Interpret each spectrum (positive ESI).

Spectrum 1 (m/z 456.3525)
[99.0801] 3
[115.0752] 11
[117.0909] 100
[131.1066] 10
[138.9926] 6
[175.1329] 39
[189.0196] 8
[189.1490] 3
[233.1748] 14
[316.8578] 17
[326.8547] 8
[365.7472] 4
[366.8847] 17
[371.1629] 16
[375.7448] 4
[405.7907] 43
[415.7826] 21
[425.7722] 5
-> Best ion formula, uncertain: C22H50NO8+. Eluted at 220 s.
Annotated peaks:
- 233.1748 C12H25O4+
- 175.1329 C9H19O3+
- 131.1066 C7H15O2+
- 117.0909 C6H13O2+
- 115.0752 C6H11O2+

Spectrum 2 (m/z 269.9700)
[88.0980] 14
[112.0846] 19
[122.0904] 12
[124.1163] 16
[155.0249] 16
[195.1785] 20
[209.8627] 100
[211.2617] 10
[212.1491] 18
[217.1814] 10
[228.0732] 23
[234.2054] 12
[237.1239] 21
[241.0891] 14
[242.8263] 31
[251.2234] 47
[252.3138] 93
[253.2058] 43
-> Reads as inorganic or metal-containing ion. A better scan would help confirm this. Eluted at 223 s.

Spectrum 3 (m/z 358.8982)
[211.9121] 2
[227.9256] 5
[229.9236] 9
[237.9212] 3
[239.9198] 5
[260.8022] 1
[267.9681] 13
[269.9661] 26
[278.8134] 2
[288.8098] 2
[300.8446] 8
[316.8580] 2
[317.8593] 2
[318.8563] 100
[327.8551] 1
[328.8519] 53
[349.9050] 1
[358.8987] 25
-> Reads as inorganic or metal-containing ion. Eluted at 227 s.

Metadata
Acquired on: LTQ Velos ETD
Sample: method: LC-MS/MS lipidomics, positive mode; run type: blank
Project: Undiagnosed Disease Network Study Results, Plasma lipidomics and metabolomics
